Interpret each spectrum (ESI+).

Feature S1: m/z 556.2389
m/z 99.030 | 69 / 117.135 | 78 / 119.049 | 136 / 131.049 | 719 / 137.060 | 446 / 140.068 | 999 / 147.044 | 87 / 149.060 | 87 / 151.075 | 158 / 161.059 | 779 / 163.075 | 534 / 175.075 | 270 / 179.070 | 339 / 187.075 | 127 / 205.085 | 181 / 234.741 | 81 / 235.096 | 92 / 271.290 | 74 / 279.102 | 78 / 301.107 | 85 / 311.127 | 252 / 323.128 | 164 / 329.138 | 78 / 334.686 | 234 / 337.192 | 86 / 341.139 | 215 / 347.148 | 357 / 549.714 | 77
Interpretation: Composition C26H38NO12+; not identified further. Elutes at 3.7 min.
Peak formulas, by exact mass: 119.049: C8H7O+; 131.049: C9H7O+; 137.060: C8H9O2+; 147.044: C9H7O2+; 149.060: C9H9O2+; 151.075: C9H11O2+; 161.059: C10H9O2+; 163.075: C10H11O2+; 175.075: C11H11O2+; 179.070: C10H11O3+; 187.075: C12H11O2+; 235.096: C13H15O4+; 279.102: C18H15O3+; 301.107: C17H17O5+; 329.138: C19H21O5+; 347.148: C19H23O6+

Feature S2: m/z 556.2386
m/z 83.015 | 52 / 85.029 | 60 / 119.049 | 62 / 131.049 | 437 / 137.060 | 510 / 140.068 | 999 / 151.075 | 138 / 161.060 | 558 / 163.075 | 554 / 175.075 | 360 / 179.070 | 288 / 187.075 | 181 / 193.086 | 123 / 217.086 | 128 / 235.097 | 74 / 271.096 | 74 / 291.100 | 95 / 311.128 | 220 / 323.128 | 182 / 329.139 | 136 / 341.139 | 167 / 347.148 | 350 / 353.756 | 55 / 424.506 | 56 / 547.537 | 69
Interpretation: Composition C26H38NO12+; not identified further. Elutes at 3.7 min.
Peak formulas, by exact mass: 85.029: C4H5O2+; 119.049: C8H7O+; 131.049: C9H7O+; 137.060: C8H9O2+; 151.075: C9H11O2+; 161.060: C10H9O2+; 163.075: C10H11O2+; 175.075: C11H11O2+; 179.070: C10H11O3+; 187.075: C12H11O2+; 193.086: C11H13O3+; 217.086: C13H13O3+; 235.097: C13H15O4+; 271.096: C16H15O4+; 329.139: C19H21O5+; 347.148: C19H23O6+

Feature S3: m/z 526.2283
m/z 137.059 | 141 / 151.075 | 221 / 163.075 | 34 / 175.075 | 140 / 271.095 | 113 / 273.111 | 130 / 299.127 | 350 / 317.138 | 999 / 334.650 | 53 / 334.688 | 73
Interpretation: Tentatively 4,7'-Epoxy-3'-methoxy-4',5,9,9'-lignanetetrol 9'-glucoside, COc1cc(C2Oc3c(O)cc(CCCO)cc3C2COC2OC(CO)C(O)C(O)C2O)ccc1O or a related isomer (C25H32O11, [M+NH4]+). Elutes at 3.7 min.
Peak formulas, by exact mass: 137.059: C8H9O2+; 151.075: C9H11O2+; 175.075: C11H11O2+; 273.111: C16H17O4+; 299.127: C18H19O4+; 317.138: C18H21O5+
Structure candidates for C25H32O11 [M+NH4]+, most likely first: 4,7'-Epoxy-3'-methoxy-4',5,9,9'-lignanetetrol 9'-glucoside, COc1cc(C2Oc3c(O)cc(CCCO)cc3C2COC2OC(CO)C(O)C(O)C2O)ccc1O: 0.28; Massonianoside D, COc1cc(C2Oc3c(O)cc(CCCO)cc3C2CO)ccc1OC1OC(CO)C(O)C(O)C1O: 0.04; not listed: 0.68

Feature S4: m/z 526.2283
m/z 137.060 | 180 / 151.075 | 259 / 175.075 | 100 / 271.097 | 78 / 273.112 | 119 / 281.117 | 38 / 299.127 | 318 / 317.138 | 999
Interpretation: Tentatively 4,7'-Epoxy-3'-methoxy-4',5,9,9'-lignanetetrol 9'-glucoside, COc1cc(C2Oc3c(O)cc(CCCO)cc3C2COC2OC(CO)C(O)C(O)C2O)ccc1O or a related isomer (C25H32O11, [M+NH4]+). Class: 2-arylbenzofuran flavonoids. Elutes at 3.7 min.
Peak formulas, by exact mass: 137.060: C8H9O2+; 151.075: C9H11O2+; 175.075: C11H11O2+; 271.097: C16H15O4+; 273.112: C16H17O4+; 299.127: C18H19O4+; 317.138: C18H21O5+
Structure candidates for C25H32O11 [M+NH4]+, most likely first: 4,7'-Epoxy-3'-methoxy-4',5,9,9'-lignanetetrol 9'-glucoside, COc1cc(C2Oc3c(O)cc(CCCO)cc3C2COC2OC(CO)C(O)C(O)C2O)ccc1O: 0.28; Massonianoside D, COc1cc(C2Oc3c(O)cc(CCCO)cc3C2CO)ccc1OC1OC(CO)C(O)C(O)C1O: 0.04; not listed: 0.68

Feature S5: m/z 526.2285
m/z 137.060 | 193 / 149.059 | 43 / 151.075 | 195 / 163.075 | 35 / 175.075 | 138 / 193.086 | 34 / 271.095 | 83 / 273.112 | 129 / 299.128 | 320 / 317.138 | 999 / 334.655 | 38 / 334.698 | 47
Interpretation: Tentatively 4,7'-Epoxy-3'-methoxy-4',5,9,9'-lignanetetrol 9'-glucoside, COc1cc(C2Oc3c(O)cc(CCCO)cc3C2COC2OC(CO)C(O)C(O)C2O)ccc1O or a related isomer (C25H32O11, [M+NH4]+). Class: 2-arylbenzofuran flavonoids. Elutes at 3.7 min.
Peak formulas, by exact mass: 137.060: C8H9O2+; 149.059: C9H9O2+; 151.075: C9H11O2+; 175.075: C11H11O2+; 271.095: C16H15O4+; 273.112: C16H17O4+; 299.128: C18H19O4+; 317.138: C18H21O5+
Structure candidates for C25H32O11 [M+NH4]+, most likely first: 4,7'-Epoxy-3'-methoxy-4',5,9,9'-lignanetetrol 9'-glucoside, COc1cc(C2Oc3c(O)cc(CCCO)cc3C2COC2OC(CO)C(O)C(O)C2O)ccc1O: 0.28; Massonianoside D, COc1cc(C2Oc3c(O)cc(CCCO)cc3C2CO)ccc1OC1OC(CO)C(O)C(O)C1O: 0.04; not listed: 0.68

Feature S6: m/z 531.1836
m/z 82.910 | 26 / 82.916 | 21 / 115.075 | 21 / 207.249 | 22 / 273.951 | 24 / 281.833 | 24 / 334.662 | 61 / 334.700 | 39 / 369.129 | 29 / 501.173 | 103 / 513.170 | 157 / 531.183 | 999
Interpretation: Ion formula probably C25H32NaO11+. This scan alone may not settle the call. Elutes at 3.7 min.

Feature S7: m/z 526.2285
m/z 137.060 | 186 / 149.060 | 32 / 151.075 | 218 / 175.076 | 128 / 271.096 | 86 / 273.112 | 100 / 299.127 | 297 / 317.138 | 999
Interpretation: Tentatively 4,7'-Epoxy-3'-methoxy-4',5,9,9'-lignanetetrol 9'-glucoside, COc1cc(C2Oc3c(O)cc(CCCO)cc3C2COC2OC(CO)C(O)C(O)C2O)ccc1O or a related isomer (C25H32O11, [M+NH4]+). Class: 2-arylbenzofuran flavonoids. Elutes at 3.7 min.
Peak formulas, by exact mass: 137.060: C8H9O2+; 151.075: C9H11O2+; 175.076: C11H11O2+; 271.096: C16H15O4+; 273.112: C16H17O4+; 299.127: C18H19O4+; 317.138: C18H21O5+
Structure candidates for C25H32O11 [M+NH4]+, most likely first: 4,7'-Epoxy-3'-methoxy-4',5,9,9'-lignanetetrol 9'-glucoside, COc1cc(C2Oc3c(O)cc(CCCO)cc3C2COC2OC(CO)C(O)C(O)C2O)ccc1O: 0.28; Massonianoside D, COc1cc(C2Oc3c(O)cc(CCCO)cc3C2CO)ccc1OC1OC(CO)C(O)C(O)C1O: 0.04; not listed: 0.68

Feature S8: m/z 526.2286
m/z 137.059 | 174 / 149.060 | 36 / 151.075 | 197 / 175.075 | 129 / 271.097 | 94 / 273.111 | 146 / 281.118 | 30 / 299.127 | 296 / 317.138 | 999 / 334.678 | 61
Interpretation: Tentatively 4,7'-Epoxy-3'-methoxy-4',5,9,9'-lignanetetrol 9'-glucoside, COc1cc(C2Oc3c(O)cc(CCCO)cc3C2COC2OC(CO)C(O)C(O)C2O)ccc1O or a related isomer (C25H32O11, [M+NH4]+). Elutes at 3.7 min.
Peak formulas, by exact mass: 137.059: C8H9O2+; 151.075: C9H11O2+; 175.075: C11H11O2+; 271.097: C16H15O4+; 273.111: C16H17O4+; 299.127: C18H19O4+; 317.138: C18H21O5+
Structure candidates for C25H32O11 [M+NH4]+, most likely first: 4,7'-Epoxy-3'-methoxy-4',5,9,9'-lignanetetrol 9'-glucoside, COc1cc(C2Oc3c(O)cc(CCCO)cc3C2COC2OC(CO)C(O)C(O)C2O)ccc1O: 0.28; Massonianoside D, COc1cc(C2Oc3c(O)cc(CCCO)cc3C2CO)ccc1OC1OC(CO)C(O)C(O)C1O: 0.04; not listed: 0.68

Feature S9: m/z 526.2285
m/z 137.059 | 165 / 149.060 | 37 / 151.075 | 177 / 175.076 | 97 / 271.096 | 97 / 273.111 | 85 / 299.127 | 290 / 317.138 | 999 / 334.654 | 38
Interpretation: Tentatively 4,7'-Epoxy-3'-methoxy-4',5,9,9'-lignanetetrol 9'-glucoside, COc1cc(C2Oc3c(O)cc(CCCO)cc3C2COC2OC(CO)C(O)C(O)C2O)ccc1O or a related isomer (C25H32O11, [M+NH4]+). Elutes at 3.7 min.
Peak formulas, by exact mass: 137.059: C8H9O2+; 151.075: C9H11O2+; 175.076: C11H11O2+; 271.096: C16H15O4+; 273.111: C16H17O4+; 299.127: C18H19O4+; 317.138: C18H21O5+
Structure candidates for C25H32O11 [M+NH4]+, most likely first: 4,7'-Epoxy-3'-methoxy-4',5,9,9'-lignanetetrol 9'-glucoside, COc1cc(C2Oc3c(O)cc(CCCO)cc3C2COC2OC(CO)C(O)C(O)C2O)ccc1O: 0.28; Massonianoside D, COc1cc(C2Oc3c(O)cc(CCCO)cc3C2CO)ccc1OC1OC(CO)C(O)C(O)C1O: 0.04; not listed: 0.68

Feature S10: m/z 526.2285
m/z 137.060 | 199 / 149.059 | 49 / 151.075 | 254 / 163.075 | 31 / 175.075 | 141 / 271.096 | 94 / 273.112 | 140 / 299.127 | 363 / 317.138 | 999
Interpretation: Tentatively 4,7'-Epoxy-3'-methoxy-4',5,9,9'-lignanetetrol 9'-glucoside, COc1cc(C2Oc3c(O)cc(CCCO)cc3C2COC2OC(CO)C(O)C(O)C2O)ccc1O or a related isomer (C25H32O11, [M+NH4]+). Elutes at 3.8 min.
Peak formulas, by exact mass: 137.060: C8H9O2+; 149.059: C9H9O2+; 151.075: C9H11O2+; 175.075: C11H11O2+; 271.096: C16H15O4+; 273.112: C16H17O4+; 299.127: C18H19O4+; 317.138: C18H21O5+
Structure candidates for C25H32O11 [M+NH4]+, most likely first: 4,7'-Epoxy-3'-methoxy-4',5,9,9'-lignanetetrol 9'-glucoside, COc1cc(C2Oc3c(O)cc(CCCO)cc3C2COC2OC(CO)C(O)C(O)C2O)ccc1O: 0.28; Massonianoside D, COc1cc(C2Oc3c(O)cc(CCCO)cc3C2CO)ccc1OC1OC(CO)C(O)C(O)C1O: 0.04; not listed: 0.68

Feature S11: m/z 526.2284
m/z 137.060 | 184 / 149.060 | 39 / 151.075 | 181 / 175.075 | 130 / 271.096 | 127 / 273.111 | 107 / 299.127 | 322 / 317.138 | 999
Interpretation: Tentatively 4,7'-Epoxy-3'-methoxy-4',5,9,9'-lignanetetrol 9'-glucoside, COc1cc(C2Oc3c(O)cc(CCCO)cc3C2COC2OC(CO)C(O)C(O)C2O)ccc1O or a related isomer (C25H32O11, [M+NH4]+). Elutes at 3.8 min.
Peak formulas, by exact mass: 137.060: C8H9O2+; 151.075: C9H11O2+; 175.075: C11H11O2+; 271.096: C16H15O4+; 273.111: C16H17O4+; 299.127: C18H19O4+; 317.138: C18H21O5+
Structure candidates for C25H32O11 [M+NH4]+, most likely first: 4,7'-Epoxy-3'-methoxy-4',5,9,9'-lignanetetrol 9'-glucoside, COc1cc(C2Oc3c(O)cc(CCCO)cc3C2COC2OC(CO)C(O)C(O)C2O)ccc1O: 0.28; Massonianoside D, COc1cc(C2Oc3c(O)cc(CCCO)cc3C2CO)ccc1OC1OC(CO)C(O)C(O)C1O: 0.04; not listed: 0.68

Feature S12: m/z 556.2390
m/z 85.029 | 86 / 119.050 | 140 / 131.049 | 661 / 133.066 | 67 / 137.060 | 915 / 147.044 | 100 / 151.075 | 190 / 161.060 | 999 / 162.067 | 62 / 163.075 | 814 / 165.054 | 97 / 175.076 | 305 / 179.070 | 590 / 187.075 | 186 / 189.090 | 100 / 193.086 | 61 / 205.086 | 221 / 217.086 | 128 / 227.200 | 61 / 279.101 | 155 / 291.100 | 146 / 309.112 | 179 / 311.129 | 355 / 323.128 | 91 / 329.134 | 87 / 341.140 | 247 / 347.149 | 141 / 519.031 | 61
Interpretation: Tentatively COc1cc(C(OC2OC(CO)C(O)C(O)C2O)C(CO)Oc2ccc(C=CCO)cc2OC)ccc1O or a related isomer (C26H34O12, [M+NH4]+). Elutes at 3.8 min.
Peak formulas, by exact mass: 85.029: C4H5O2+; 119.050: C8H7O+; 131.049: C9H7O+; 133.066: C9H9O+; 137.060: C8H9O2+; 147.044: C9H7O2+; 151.075: C9H11O2+; 161.060: C10H9O2+; 163.075: C10H11O2+; 165.054: C9H9O3+; 175.076: C11H11O2+; 179.070: C10H11O3+; 187.075: C12H11O2+; 189.090: C12H13O2+; 193.086: C11H13O3+; 205.086: C12H13O3+; 217.086: C13H13O3+; 279.101: C18H15O3+; 291.100: C19H15O3+; 347.149: C19H23O6+
Structure candidates for C26H34O12 [M+NH4]+, most likely first: Citrusin A, COc1cc(C=CCO)ccc1OC(CO)C(O)c1ccc(OC2OC(CO)C(O)C(O)C2O)c(OC)c1: 0.30; COc1ccc(C(OC2OC(CO)C(O)C(O)C2O)C(CO)Oc2ccc(C=CCO)cc2OC)cc1O: 0.13; COc1cc(C(OC2OC(CO)C(O)C(O)C2O)C(CO)Oc2ccc(C=CCO)cc2OC)ccc1O: 0.11; COc1cc(C(O)C(CO)Oc2ccc(C=CCOC3OC(CO)C(O)C(O)C3O)cc2OC)ccc1O: 0.07; COc1cc(C(O)C(COC2OC(CO)C(O)C(O)C2O)Oc2ccc(C=CCO)cc2OC)ccc1O: 0.07; not listed: 0.32

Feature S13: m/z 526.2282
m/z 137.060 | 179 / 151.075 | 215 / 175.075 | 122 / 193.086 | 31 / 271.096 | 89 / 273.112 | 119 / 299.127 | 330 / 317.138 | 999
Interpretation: Tentatively 4,7'-Epoxy-3'-methoxy-4',5,9,9'-lignanetetrol 9'-glucoside, COc1cc(C2Oc3c(O)cc(CCCO)cc3C2COC2OC(CO)C(O)C(O)C2O)ccc1O or a related isomer (C25H32O11, [M+NH4]+). Elutes at 3.8 min.
Peak formulas, by exact mass: 137.060: C8H9O2+; 151.075: C9H11O2+; 175.075: C11H11O2+; 271.096: C16H15O4+; 273.112: C16H17O4+; 299.127: C18H19O4+; 317.138: C18H21O5+
Structure candidates for C25H32O11 [M+NH4]+, most likely first: 4,7'-Epoxy-3'-methoxy-4',5,9,9'-lignanetetrol 9'-glucoside, COc1cc(C2Oc3c(O)cc(CCCO)cc3C2COC2OC(CO)C(O)C(O)C2O)ccc1O: 0.28; Massonianoside D, COc1cc(C2Oc3c(O)cc(CCCO)cc3C2CO)ccc1OC1OC(CO)C(O)C(O)C1O: 0.04; not listed: 0.68

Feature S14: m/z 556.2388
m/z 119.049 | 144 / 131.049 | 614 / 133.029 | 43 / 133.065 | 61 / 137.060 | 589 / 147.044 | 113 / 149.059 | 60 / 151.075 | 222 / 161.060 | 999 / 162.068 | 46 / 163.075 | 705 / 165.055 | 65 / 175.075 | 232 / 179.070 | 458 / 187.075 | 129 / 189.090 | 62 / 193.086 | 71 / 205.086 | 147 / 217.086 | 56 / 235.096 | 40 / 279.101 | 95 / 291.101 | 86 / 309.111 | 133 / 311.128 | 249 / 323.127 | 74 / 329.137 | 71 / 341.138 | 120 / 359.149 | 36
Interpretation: Tentatively COc1cc(C(OC2OC(CO)C(O)C(O)C2O)C(CO)Oc2ccc(C=CCO)cc2OC)ccc1O or a related isomer (C26H34O12, [M+NH4]+). Elutes at 3.8 min.
Peak formulas, by exact mass: 119.049: C8H7O+; 131.049: C9H7O+; 133.029: C8H5O2+; 133.065: C9H9O+; 137.060: C8H9O2+; 147.044: C9H7O2+; 149.059: C9H9O2+; 151.075: C9H11O2+; 161.060: C10H9O2+; 163.075: C10H11O2+; 165.055: C9H9O3+; 175.075: C11H11O2+; 179.070: C10H11O3+; 187.075: C12H11O2+; 189.090: C12H13O2+; 193.086: C11H13O3+; 205.086: C12H13O3+; 217.086: C13H13O3+; 235.096: C13H15O4+; 279.101: C18H15O3+; 291.101: C19H15O3+; 329.137: C19H21O5+
Structure candidates for C26H34O12 [M+NH4]+, most likely first: Citrusin A, COc1cc(C=CCO)ccc1OC(CO)C(O)c1ccc(OC2OC(CO)C(O)C(O)C2O)c(OC)c1: 0.30; COc1ccc(C(OC2OC(CO)C(O)C(O)C2O)C(CO)Oc2ccc(C=CCO)cc2OC)cc1O: 0.13; COc1cc(C(OC2OC(CO)C(O)C(O)C2O)C(CO)Oc2ccc(C=CCO)cc2OC)ccc1O: 0.11; COc1cc(C(O)C(CO)Oc2ccc(C=CCOC3OC(CO)C(O)C(O)C3O)cc2OC)ccc1O: 0.07; COc1cc(C(O)C(COC2OC(CO)C(O)C(O)C2O)Oc2ccc(C=CCO)cc2OC)ccc1O: 0.07; not listed: 0.32

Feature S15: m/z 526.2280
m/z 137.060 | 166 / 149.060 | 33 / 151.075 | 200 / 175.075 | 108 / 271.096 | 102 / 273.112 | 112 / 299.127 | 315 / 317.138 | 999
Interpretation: Tentatively 4,7'-Epoxy-3'-methoxy-4',5,9,9'-lignanetetrol 9'-glucoside, COc1cc(C2Oc3c(O)cc(CCCO)cc3C2COC2OC(CO)C(O)C(O)C2O)ccc1O or a related isomer (C25H32O11, [M+NH4]+). Elutes at 3.8 min.
Peak formulas, by exact mass: 137.060: C8H9O2+; 151.075: C9H11O2+; 175.075: C11H11O2+; 271.096: C16H15O4+; 273.112: C16H17O4+; 299.127: C18H19O4+; 317.138: C18H21O5+
Structure candidates for C25H32O11 [M+NH4]+, most likely first: 4,7'-Epoxy-3'-methoxy-4',5,9,9'-lignanetetrol 9'-glucoside, COc1cc(C2Oc3c(O)cc(CCCO)cc3C2COC2OC(CO)C(O)C(O)C2O)ccc1O: 0.28; Massonianoside D, COc1cc(C2Oc3c(O)cc(CCCO)cc3C2CO)ccc1OC1OC(CO)C(O)C(O)C1O: 0.04; not listed: 0.68

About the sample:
Organism: Satureja montana
Acquired on: Orbitrap Fusion
This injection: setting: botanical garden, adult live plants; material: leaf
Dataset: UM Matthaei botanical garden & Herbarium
Keywords: Plant peptides
